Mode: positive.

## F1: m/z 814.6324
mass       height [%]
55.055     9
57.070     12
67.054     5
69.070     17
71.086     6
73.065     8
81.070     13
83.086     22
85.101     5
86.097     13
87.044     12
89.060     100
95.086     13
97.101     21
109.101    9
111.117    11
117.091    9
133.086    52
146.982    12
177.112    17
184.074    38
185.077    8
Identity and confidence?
Small ions: 111.117 C8H15+, 109.101 C8H13+, 97.101 C7H13+, 89.060 C4H9O2+, 87.044 C4H7O2+, 86.097 C5H12N+, 85.101 C6H13+, 83.086 C6H11+, 81.070 C6H9+, 71.086 C5H11+, 69.070 C5H9+, 67.054 C5H7+, 57.070 C4H9+, 55.055 C4H7+. Formula: undetermined. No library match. Elutes at 5.2 min.

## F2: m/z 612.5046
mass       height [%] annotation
57.070     22         C4H9+
69.070     3
71.086     24         C5H11+
73.065     6          C4H9O+
83.086     4          C6H11+
85.101     20         C6H13+
87.044     6          C4H7O2+
89.060     100
91.058     5
97.101     6          C7H13+
107.070    4
111.117    4          C8H15+
117.091    7          C6H13O2+
133.086    50
177.112    15
283.175    3
313.311    4          C20H41O2+
357.068    3
357.336    3
371.227    4          C16H35O9+
447.346    3
595.479    5          C32H67O9+ loss of NH3
What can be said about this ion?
[M+NH4]+ of C32H66O9; a weak lead is CCCCCCCCCCCCOCCOCCOCCOCCOCCOCCOCCOCCOCCCC or something close to it. Estimated probability 0.52. Elutes at 5.3 min.
Possible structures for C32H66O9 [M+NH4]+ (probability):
  CCCCCCCCCCCCOCCOCCOCCOCCOCCOCCOCCOCCOCCCC, p=0.37
  CCCCCCCCCCCCCCCCOCCOCCOCCOCCOCCOCCOCCOCCO, p=0.04
  something else, p=0.59

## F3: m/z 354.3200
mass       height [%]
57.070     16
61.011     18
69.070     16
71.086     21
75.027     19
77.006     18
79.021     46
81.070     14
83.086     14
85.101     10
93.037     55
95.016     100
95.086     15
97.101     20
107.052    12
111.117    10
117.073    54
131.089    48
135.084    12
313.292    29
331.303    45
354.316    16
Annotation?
Small ions: 111.117 C8H15+, 97.101 C7H13+, 95.086 C7H11+, 85.101 C6H13+, 83.086 C6H11+, 81.070 C6H9+, 71.086 C5H11+, 69.070 C5H9+, 57.070 C4H9+. Formula: undetermined. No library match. Elutes at 5.3 min.

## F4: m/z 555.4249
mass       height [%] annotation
57.071     11         C4H9+
59.050     5          C3H7O+
69.045     3
71.086     10         C5H11+
73.029     27         C3H5O2+
85.101     10         C6H13+
87.044     16         C4H7O2+
89.060     28
91.058     12
133.086    17
177.113    6
223.064    9
224.065    3
225.043    5
285.010    3
299.061    8
327.201    6
355.071    8
356.072    5
357.070    3
447.349    3
555.425    100        precursor
Which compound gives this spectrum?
[M+Na]+ of C30H60O7; a weak lead is CCCCCCCCC=CCCCCCCCCOCCOCCOCCOCCOCCOCCO or something close to it. This ion alone may not settle the call. Estimated probability 0.58. Elutes at 5.3 min.

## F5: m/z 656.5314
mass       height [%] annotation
57.071     24         C4H9+
71.086     26         C5H11+
73.065     8          C4H9O+
83.086     5          C6H11+
85.101     21         C6H13+
87.044     12         C4H7O2+
89.060     100
97.101     7          C7H13+
111.117    4          C8H15+
117.091    5          C6H13O2+
133.086    52
177.113    16
313.310    5          C20H41O2+
415.251    2
What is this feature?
[M+NH4]+ of C34H70O10; probably CCCCCCCCCCCCCCCCOCCOCCOCCOCCOCCOCCOCCOCCOCCO or a near isomer. Likely class: Organooxygen compounds. Estimated probability 0.71. Elutes at 5.2 min.
Possible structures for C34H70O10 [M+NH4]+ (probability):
  CCCCCCCCCCCCCCCCOCCOCCOCCOCCOCCOCCOCCOCCOCCO, p=0.71
  something else, p=0.29

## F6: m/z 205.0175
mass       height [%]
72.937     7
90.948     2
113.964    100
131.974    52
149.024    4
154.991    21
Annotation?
Reads as inorganic or metal-containing ion. Estimated probability 0.80. Elutes at 5.2 min.

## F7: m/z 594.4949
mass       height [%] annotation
55.055     5          C4H7+
57.070     10         C4H9+
67.055     5          C5H7+
69.070     18         C5H9+
71.086     8          C5H11+
73.065     5          C4H9O+
81.070     9          C6H9+
83.086     20         C6H11+
85.101     4          C6H13+
87.044     4          C4H7O2+
89.060     100
95.086     12         C7H11+
97.101     25         C7H13+
109.101    8          C8H13+
111.117    12         C8H15+
117.091    4          C6H13O2+
123.117    4          C9H15+
133.086    61
177.112    17
327.202    8          C14H31O8+
447.347    4
577.468    6          C32H65O8+ loss of NH3
Best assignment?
[M+NH4]+ of C32H64O8; a weak lead is CCCCCCCCC=CCCCCCCCCOCCOCCOCCOCCOCCOCCOCCO or something close to it. Estimated probability 0.60. Elutes at 5.3 min.
Possible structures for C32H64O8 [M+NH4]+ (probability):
  CCCCCCCCC=CCCCCCCCCOCCOCCOCCOCCOCCOCCOCCO, p=0.60
  something else, p=0.40

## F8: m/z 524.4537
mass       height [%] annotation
57.071     23         C4H9+
69.070     3
71.086     24         C5H11+
73.065     6          C4H9O+
83.086     5          C6H11+
85.102     19         C6H13+
87.044     3
89.060     100
97.101     6          C7H13+
99.117     2
107.070    3
111.117    3
133.086    51
177.113    14
283.175    10         C12H27O7+
313.310    5
447.346    3
507.426    15         C28H59O7+ loss of NH3
Annotation?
[M+NH4]+ of C28H58O7; a weak lead is CCCCCCCCCCCCCCCCOCCOCCOCCOCCOCCOCCO or something close to it. Estimated probability 0.66. Elutes at 5.3 min.
Possible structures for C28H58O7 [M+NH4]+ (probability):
  CCCCCCCCCCCCCCCCOCCOCCOCCOCCOCCOCCO, p=0.66
  something else, p=0.34

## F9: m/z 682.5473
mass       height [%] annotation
55.055     6          C4H7+
57.071     10         C4H9+
67.055     4          C5H7+
69.070     16         C5H9+
71.086     7          C5H11+
73.065     7          C4H9O+
81.070     11         C6H9+
83.086     19         C6H11+
85.101     4          C6H13+
87.044     7          C4H7O2+
89.060     100
95.086     10         C7H11+
97.101     25         C7H13+
107.070    3
109.101    7          C8H13+
111.117    12         C8H15+
117.091    6          C6H13O2+
123.117    4          C9H15+
125.133    4          C9H17+
133.086    56
177.112    16
447.351    4
What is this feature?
[M+NH4]+ of C36H72O10; a weak lead is CCCCCCCCC=CCCCCCCCCOCCOCCOCCOCCOCCOCCOCCOCCOCCO or something close to it. Estimated probability 0.59. Elutes at 5.2 min.
Possible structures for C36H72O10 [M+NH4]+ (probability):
  CCCCCCCCC=CCCCCCCCCOCCOCCOCCOCCOCCOCCOCCOCCOCCO, p=0.59
  something else, p=0.41

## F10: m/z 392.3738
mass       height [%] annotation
57.070     23         C4H9+
69.070     3
71.086     29         C5H11+
83.086     3
85.101     12         C6H13+
89.060     100
97.101     3
107.070    7          C4H11O3+
133.086    24
149.024    30
150.027    6
151.097    57         C6H15O4+
167.034    3
375.348    13         C22H47O4+ loss of NH3
What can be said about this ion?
[M+NH4]+ of C22H46O4; a weak lead is 2-[2-(2-hexadecoxyethoxy)ethoxy]ethanol, CCCCCCCCCCCCCCCCOCCOCCOCCO or something close to it. Estimated probability 0.51. Elutes at 5.3 min.
Possible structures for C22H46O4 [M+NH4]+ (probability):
  2-[2-(2-hexadecoxyethoxy)ethoxy]ethanol, CCCCCCCCCCCCCCCCOCCOCCOCCO, p=0.51
  2-[2-[2-(2-hexyldecoxy)ethoxy]ethoxy]ethanol, CCCCCCCCC(CCCCCC)COCCOCCOCCO, p=0.04
  CC(C)CCCCCCCCCCCCCOCCOCCOCCO (in silico), p=0.03
  something else, p=0.42

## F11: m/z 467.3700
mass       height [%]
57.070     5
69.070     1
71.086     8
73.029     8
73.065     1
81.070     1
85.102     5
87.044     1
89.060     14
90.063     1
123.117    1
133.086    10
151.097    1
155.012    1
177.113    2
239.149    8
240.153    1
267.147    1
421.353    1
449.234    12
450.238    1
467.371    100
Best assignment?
Small ions: 89.060 C4H9O2+, 87.044 C4H7O2+, 85.102 C6H13+, 81.070 C6H9+, 73.029 C3H5O2+, 71.086 C5H11+, 57.070 C4H9+. Formula: undetermined. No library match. Elutes at 5.2 min.

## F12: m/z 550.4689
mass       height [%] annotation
55.055     6          C4H7+
57.070     10         C4H9+
67.055     4
69.070     16         C5H9+
71.086     8          C5H11+
73.065     4
81.070     9          C6H9+
83.086     18         C6H11+
85.101     5          C6H13+
87.044     4          C4H7O2+
89.060     100
95.086     11         C7H11+
97.101     22         C7H13+
109.101    7          C8H13+
111.117    12         C8H15+
123.117    3
125.133    3
133.086    55
177.113    15
283.175    12         C12H27O7+
447.350    4
533.442    10         C30H61O7+ loss of NH3
What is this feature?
[M+NH4]+ of C30H60O7; a weak lead is CCCCCCCCC=CCCCCCCCCOCCOCCOCCOCCOCCOCCO or something close to it. Estimated probability 0.63. Elutes at 5.3 min.
Possible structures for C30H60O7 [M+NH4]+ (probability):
  CCCCCCCCC=CCCCCCCCCOCCOCCOCCOCCOCCOCCO, p=0.63
  something else, p=0.37

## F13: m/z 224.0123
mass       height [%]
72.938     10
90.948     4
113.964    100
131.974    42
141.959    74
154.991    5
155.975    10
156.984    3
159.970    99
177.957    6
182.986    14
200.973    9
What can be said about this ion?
Reads as inorganic or metal-containing ion. Estimated probability 0.80. Elutes at 5.2 min.

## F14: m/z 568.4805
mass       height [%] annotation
57.034     6          C3H5O+
57.070     24         C4H9+
69.070     4
71.086     25         C5H11+
73.065     7          C4H9O+
83.086     4
85.101     18         C6H13+
87.044     6          C4H7O2+
89.060     100
97.101     7          C7H13+
107.070    5          C4H11O3+
111.117    4
117.091    6          C6H13O2+
133.086    50
157.123    3
177.113    17
313.311    4
327.201    7          C14H31O8+
357.336    3
447.348    4
551.454    8          C30H63O8+ loss of NH3
What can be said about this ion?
[M+NH4]+ of C30H62O8; a weak lead is CCCCCCCCCCCCCCCCOCCOCCOCCOCCOCCOCCOCCO or something close to it. Likely class: Organooxygen compounds. Estimated probability 0.65. Elutes at 5.2 min.
Possible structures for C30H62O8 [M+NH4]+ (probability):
  CCCCCCCCCCCCCCCCOCCOCCOCCOCCOCCOCCOCCO, p=0.65
  something else, p=0.35

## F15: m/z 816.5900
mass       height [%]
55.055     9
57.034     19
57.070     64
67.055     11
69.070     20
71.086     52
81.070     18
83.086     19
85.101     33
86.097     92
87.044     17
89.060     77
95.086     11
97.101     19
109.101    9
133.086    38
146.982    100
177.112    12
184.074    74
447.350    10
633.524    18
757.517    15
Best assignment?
Losses from the precursor: C3H9N to 757.517. Small ions: 97.101 C7H13+, 89.060 C4H9O2+, 87.044 C4H7O2+, 86.097 C5H12N+, 85.101 C6H13+, 83.086 C6H11+, 81.070 C6H9+, 71.086 C5H11+, 69.070 C5H9+, 67.055 C5H7+, 57.070 C4H9+, 57.034 C3H5O+, 55.055 C4H7+. Formula: undetermined. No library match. Elutes at 5.2 min.

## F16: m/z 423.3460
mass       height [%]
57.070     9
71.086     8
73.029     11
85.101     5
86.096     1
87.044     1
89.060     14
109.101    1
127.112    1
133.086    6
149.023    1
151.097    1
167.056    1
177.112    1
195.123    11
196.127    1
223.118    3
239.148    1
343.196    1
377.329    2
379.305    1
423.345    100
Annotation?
Small ions: 109.101 C8H13+, 89.060 C4H9O2+, 87.044 C4H7O2+, 86.096 C5H12N+, 85.101 C6H13+, 73.029 C3H5O2+, 71.086 C5H11+, 57.070 C4H9+. Formula: undetermined. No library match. Elutes at 5.2 min.

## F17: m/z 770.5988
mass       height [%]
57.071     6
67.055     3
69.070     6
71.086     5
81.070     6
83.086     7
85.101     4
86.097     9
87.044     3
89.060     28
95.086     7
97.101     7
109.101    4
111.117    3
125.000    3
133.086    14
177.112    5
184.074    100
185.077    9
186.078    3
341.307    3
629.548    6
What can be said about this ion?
Small ions: 97.101 C7H13+, 95.086 C7H11+, 89.060 C4H9O2+, 86.097 C5H12N+, 83.086 C6H11+, 81.070 C6H9+, 69.070 C5H9+, 57.071 C4H9+. Formula: undetermined. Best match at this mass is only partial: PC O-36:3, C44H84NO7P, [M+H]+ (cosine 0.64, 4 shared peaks). Elutes at 5.2 min.

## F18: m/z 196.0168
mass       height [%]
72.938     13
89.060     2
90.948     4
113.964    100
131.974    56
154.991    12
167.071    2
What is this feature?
Reads as inorganic or metal-containing ion. Estimated probability 0.80. Elutes at 5.2 min.

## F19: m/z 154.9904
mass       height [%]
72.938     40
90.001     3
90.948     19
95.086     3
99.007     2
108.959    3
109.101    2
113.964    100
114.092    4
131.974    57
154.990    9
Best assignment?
Reads as inorganic or metal-containing ion. Estimated probability 0.80. Elutes at 5.3 min.

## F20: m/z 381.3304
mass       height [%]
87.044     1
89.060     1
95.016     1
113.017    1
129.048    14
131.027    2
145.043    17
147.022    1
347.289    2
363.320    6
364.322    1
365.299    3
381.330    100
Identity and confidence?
Losses from the precursor: H2O to 363.320. Small ions: 87.044 C4H7O2+. Formula: undetermined. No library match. Elutes at 5.3 min.

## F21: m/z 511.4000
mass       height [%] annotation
57.034     14         C3H5O+
57.070     6          C4H9+
59.050     4          C3H7O+
69.045     2
71.086     8          C5H11+
73.029     15         C3H5O2+
81.070     3          C6H9+
85.102     5          C6H13+
87.044     6          C4H7O2+
89.060     19
99.081     4          C6H11O+
115.076    2          C6H11O2+
123.117    3          C9H15+
133.086    10
140.069    2
157.123    6          C9H17O2+
177.113    4
194.941    1
212.953    3
283.174    6
284.181    1
511.400    100        precursor
Which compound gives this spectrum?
C30H55O6+; most likely C30H54O6 as [M+H]+. No structure assigned. This scan alone may not settle the call. Estimated probability 0.83. Elutes at 5.2 min.

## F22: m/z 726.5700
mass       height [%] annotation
55.055     10         C4H7+
57.070     14         C4H9+
67.055     10         C5H7+
69.070     20         C5H9+
71.086     8          C5H11+
73.065     8          C4H9O+
81.070     14         C6H9+
83.086     24         C6H11+
85.101     5          C6H13+
86.097     7
87.044     8          C4H7O2+
89.060     100
95.086     14         C7H11+
97.101     25         C7H13+
109.102    11         C8H13+
111.117    13         C8H15+
117.091    7          C6H13O2+
123.117    5          C9H15+
133.086    60
146.982    5
177.113    18
337.274    15         C21H37O3+
Best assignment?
[M+NH4]+ of C38H76O11; a weak lead is CCCCCCCCC=CCCCCCCCCOCCOCCOCCOCCOCCOCCOCCOCCOCCOCCO or something close to it. Estimated probability 0.62. Elutes at 5.2 min.
Possible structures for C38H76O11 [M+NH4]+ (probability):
  CCCCCCCCC=CCCCCCCCCOCCOCCOCCOCCOCCOCCOCCOCCOCCOCCO, p=0.62
  something else, p=0.38

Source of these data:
Mass spectrometer: Q Exactive
Run details: run type: blank; method: C18 positive ESI, Q Exactive
Study: Amerindians UrbanizationGradient
